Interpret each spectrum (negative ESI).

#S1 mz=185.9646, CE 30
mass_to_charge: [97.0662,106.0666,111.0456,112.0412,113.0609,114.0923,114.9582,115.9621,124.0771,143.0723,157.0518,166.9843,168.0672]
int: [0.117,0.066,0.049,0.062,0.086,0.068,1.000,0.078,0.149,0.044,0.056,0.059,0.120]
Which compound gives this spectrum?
Formula: undetermined. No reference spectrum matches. The spectrum may be mixed. Elutes at 7.1 min.

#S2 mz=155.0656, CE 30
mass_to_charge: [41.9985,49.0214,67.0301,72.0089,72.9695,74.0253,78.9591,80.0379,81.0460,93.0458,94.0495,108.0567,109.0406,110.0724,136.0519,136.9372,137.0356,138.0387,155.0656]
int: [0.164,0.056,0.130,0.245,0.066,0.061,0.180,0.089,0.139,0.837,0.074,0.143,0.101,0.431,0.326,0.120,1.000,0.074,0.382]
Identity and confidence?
Likely histidine, NC(Cc1c[nH]cn1)C(=O)O (C6H9N3O2, [M-H]-). Class: Carboxylic acids and derivatives. What was isolated is the M+1 isotope of that ion. The spectrum may be mixed. Elutes at 7.1 min.

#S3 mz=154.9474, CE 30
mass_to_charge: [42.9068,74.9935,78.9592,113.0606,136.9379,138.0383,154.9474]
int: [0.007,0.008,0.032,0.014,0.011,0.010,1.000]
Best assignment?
Mass differences fit H2O to 136.9379. Formula: undetermined. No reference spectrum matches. Elutes at 7.1 min.

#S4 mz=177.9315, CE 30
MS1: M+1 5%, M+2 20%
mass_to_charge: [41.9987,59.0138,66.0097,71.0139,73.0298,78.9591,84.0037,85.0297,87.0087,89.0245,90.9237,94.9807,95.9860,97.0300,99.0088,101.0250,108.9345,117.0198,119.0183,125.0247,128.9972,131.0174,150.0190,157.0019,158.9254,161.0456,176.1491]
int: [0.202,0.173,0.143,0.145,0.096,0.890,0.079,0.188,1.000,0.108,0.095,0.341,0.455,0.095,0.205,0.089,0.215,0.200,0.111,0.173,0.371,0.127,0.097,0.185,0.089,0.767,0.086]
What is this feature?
Formula: undetermined. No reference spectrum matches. Elutes at 7.2 min.

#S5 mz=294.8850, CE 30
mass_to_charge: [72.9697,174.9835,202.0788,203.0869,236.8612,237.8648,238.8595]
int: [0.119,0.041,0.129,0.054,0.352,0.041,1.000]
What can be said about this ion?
Reads as inorganic or metal-containing ion. The spectrum may be mixed. Elutes at 7.2 min.

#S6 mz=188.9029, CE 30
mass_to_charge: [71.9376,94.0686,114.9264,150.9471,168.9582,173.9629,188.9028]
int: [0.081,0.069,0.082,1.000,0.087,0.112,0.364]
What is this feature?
Reads as inorganic or metal-containing ion. Elutes at 7.2 min.

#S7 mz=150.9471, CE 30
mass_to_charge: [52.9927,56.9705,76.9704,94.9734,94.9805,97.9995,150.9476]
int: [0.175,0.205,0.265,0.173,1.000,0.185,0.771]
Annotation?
Reads as inorganic or metal-containing ion. Elutes at 7.3 min.

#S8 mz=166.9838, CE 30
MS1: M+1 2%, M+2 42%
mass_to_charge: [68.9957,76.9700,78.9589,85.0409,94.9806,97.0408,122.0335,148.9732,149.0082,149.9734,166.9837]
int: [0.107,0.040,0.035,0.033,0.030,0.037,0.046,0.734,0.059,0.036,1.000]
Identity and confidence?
Reads as inorganic or metal-containing ion. Elutes at 7.1 min.

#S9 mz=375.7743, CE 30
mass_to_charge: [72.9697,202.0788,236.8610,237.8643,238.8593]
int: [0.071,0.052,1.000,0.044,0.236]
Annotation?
Reads as inorganic or metal-containing ion. Elutes at 7.2 min.

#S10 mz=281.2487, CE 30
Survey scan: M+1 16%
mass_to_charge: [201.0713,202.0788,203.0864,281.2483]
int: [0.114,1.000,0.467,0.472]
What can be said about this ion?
Composition C18H33O2-; not identified further. Some main peaks are unassigned, so the spectrum may be mixed. Elutes at 7.1 min.

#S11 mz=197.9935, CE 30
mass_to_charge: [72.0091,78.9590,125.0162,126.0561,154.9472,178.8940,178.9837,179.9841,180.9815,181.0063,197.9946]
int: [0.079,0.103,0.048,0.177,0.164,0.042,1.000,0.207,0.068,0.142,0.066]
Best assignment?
Reads as inorganic or metal-containing ion. The spectrum may be mixed. Elutes at 7.1 min.

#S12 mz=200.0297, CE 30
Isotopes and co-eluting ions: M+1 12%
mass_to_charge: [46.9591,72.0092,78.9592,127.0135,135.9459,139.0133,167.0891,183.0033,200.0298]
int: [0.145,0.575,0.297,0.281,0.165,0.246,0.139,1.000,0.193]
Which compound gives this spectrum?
Composition C9H9ClNO2-; not identified further. What was isolated is the M+2 isotope of that ion. Elutes at 7.1 min.

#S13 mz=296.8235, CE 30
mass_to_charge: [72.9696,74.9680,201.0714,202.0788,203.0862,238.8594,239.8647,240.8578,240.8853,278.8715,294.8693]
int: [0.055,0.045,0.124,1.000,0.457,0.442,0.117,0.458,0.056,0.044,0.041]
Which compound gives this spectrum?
Reads as inorganic or metal-containing ion. Elutes at 7.2 min.

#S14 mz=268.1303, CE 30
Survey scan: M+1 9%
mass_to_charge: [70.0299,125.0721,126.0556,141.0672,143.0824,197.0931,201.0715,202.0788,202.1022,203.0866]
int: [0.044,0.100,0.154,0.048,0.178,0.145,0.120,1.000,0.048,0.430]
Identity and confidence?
Small ions: 143.0824 C6H11N2O2-, 126.0556 C6H8NO2-, 125.0721 C6H9N2O-. Formula: undetermined. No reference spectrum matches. Elutes at 7.1 min.

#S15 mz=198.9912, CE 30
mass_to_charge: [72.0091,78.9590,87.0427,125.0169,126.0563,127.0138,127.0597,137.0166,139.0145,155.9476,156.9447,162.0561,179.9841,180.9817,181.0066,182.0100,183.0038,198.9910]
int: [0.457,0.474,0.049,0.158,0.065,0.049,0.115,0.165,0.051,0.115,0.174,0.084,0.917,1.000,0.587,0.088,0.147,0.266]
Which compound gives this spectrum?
Small ions: 139.0145 C5H3N2O3-, 72.0091 C2H2NO2-. Formula: undetermined. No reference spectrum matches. The spectrum may be mixed. Elutes at 7.1 min.

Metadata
Acquired on: Thermo Orbitrap Exploris 120
Sample metadata: run type: pooled QC; material: Tumor cells; chromatography: HILIC; ACQUITY UPLC BEH Amide (150 x 2.1 mm, 1.7 μm)
Study: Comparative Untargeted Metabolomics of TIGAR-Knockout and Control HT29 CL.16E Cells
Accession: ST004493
